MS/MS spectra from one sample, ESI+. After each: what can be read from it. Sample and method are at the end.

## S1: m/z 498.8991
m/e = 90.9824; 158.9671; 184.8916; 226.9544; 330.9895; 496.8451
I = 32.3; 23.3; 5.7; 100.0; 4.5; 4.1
Reads as inorganic or metal-containing ion. This scan alone may not settle the call. Retention time: 594 s.

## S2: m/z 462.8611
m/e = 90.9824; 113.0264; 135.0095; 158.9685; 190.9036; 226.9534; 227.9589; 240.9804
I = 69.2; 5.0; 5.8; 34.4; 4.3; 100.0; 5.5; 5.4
Reads as inorganic or metal-containing ion. Retention time: 596 s.

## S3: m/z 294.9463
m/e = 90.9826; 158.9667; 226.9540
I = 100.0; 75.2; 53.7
Reads as inorganic or metal-containing ion. Retention time: 596 s.

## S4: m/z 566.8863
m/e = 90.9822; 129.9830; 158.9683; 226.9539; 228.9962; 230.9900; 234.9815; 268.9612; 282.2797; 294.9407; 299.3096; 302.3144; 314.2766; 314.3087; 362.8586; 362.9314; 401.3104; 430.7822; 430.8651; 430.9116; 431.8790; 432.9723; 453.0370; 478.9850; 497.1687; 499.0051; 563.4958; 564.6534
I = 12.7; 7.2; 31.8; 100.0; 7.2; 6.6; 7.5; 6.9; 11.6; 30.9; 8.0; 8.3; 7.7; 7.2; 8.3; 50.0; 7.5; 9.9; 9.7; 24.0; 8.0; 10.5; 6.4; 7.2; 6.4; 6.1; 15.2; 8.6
Reads as inorganic or metal-containing ion. This scan alone may not settle the call. Retention time: 597 s.

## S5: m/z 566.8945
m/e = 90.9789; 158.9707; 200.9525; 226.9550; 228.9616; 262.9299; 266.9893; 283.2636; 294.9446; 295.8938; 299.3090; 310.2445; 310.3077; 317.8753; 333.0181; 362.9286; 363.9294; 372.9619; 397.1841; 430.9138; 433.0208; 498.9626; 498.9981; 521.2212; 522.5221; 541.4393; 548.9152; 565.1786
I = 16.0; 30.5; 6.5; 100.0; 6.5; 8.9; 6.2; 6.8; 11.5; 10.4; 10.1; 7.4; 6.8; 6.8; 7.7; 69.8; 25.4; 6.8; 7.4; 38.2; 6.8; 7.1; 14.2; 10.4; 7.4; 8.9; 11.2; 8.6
Reads as inorganic or metal-containing ion. This scan alone may not settle the call. Retention time: 599 s.

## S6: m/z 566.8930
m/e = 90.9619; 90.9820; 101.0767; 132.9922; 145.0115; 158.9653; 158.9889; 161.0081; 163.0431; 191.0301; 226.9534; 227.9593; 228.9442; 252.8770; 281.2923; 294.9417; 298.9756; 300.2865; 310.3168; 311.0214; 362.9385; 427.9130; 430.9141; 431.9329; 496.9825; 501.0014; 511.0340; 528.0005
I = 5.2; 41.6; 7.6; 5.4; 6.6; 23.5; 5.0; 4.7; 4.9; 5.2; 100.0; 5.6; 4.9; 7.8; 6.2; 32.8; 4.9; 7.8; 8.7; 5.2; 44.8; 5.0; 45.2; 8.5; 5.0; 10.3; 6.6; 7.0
Reads as inorganic or metal-containing ion. This scan alone may not settle the call. Retention time: 599 s.

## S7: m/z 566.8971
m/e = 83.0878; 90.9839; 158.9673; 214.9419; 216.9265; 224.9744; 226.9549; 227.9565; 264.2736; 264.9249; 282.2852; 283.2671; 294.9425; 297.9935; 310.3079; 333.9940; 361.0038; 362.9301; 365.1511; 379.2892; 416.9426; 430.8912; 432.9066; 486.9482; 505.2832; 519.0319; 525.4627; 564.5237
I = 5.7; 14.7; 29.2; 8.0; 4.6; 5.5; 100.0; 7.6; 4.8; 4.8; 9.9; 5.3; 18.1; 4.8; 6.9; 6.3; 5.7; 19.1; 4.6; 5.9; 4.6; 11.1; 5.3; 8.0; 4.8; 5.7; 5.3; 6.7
Reads as inorganic or metal-containing ion. This scan alone may not settle the call. Retention time: 600 s.

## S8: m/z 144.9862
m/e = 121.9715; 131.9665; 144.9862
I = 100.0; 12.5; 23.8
Ion formula probably C5H2N2NaS+. Some main peaks are unassigned, so the spectrum may be mixed. Retention time: 604 s.

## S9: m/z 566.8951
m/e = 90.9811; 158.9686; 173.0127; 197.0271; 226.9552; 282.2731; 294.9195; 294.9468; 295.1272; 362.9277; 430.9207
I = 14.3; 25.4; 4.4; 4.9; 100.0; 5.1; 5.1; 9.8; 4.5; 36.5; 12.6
Reads as inorganic or metal-containing ion. Retention time: 605 s.

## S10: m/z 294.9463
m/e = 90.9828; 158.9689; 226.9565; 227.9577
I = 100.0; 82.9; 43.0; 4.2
Reads as inorganic or metal-containing ion. Retention time: 605 s.

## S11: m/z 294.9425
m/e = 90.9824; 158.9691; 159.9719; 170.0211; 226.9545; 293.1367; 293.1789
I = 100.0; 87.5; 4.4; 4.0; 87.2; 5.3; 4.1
Reads as inorganic or metal-containing ion. Retention time: 606 s.

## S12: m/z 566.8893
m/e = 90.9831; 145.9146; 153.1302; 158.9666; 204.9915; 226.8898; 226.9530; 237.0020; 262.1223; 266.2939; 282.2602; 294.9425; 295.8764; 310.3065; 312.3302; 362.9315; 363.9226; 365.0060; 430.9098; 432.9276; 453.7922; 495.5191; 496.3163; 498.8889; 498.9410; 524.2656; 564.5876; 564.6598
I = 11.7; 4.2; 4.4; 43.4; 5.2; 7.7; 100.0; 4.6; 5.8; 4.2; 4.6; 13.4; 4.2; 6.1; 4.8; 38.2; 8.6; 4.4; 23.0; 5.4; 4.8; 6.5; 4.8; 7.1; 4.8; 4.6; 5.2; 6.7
Reads as inorganic or metal-containing ion. This scan alone may not settle the call. Retention time: 606 s.

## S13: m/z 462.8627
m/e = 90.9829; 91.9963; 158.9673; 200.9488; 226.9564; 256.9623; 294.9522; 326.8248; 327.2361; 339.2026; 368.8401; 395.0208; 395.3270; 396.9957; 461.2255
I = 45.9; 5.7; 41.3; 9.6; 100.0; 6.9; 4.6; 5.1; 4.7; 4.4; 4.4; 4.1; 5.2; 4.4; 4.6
Reads as inorganic or metal-containing ion. This scan alone may not settle the call. Retention time: 606 s.

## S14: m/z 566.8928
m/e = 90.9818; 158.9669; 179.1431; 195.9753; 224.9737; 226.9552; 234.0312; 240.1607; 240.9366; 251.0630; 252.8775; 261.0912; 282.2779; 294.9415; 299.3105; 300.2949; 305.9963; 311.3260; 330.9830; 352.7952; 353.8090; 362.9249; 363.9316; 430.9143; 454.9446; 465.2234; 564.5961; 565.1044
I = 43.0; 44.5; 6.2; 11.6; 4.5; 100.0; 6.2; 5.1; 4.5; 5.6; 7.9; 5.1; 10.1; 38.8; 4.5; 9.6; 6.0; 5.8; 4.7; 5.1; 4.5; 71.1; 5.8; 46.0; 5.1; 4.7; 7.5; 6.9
Reads as inorganic or metal-containing ion. Retention time: 606 s.

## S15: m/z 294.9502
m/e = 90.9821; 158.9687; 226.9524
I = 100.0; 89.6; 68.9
Reads as inorganic or metal-containing ion. Retention time: 608 s.

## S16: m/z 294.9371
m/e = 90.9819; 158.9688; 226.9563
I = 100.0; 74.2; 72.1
Reads as inorganic or metal-containing ion. Retention time: 609 s.

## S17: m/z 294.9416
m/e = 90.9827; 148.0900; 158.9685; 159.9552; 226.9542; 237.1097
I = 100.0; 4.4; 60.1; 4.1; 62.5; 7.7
Reads as inorganic or metal-containing ion. Retention time: 614 s.

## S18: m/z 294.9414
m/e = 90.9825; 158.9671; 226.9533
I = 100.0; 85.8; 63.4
Reads as inorganic or metal-containing ion. Retention time: 616 s.

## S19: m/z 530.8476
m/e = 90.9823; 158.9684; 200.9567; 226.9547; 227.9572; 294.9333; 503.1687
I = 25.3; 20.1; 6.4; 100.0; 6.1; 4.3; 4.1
Reads as inorganic or metal-containing ion. Retention time: 617 s.

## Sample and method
Species: Homo sapiens
MS platform: impact
This injection: time: day 2; material: feces; clinical group: healthy; method: C18 reverse phase, ESI positive, Maxis Impact HD; extract: ethanol-water (9:1)
Title: Malawi Legume Study
Repository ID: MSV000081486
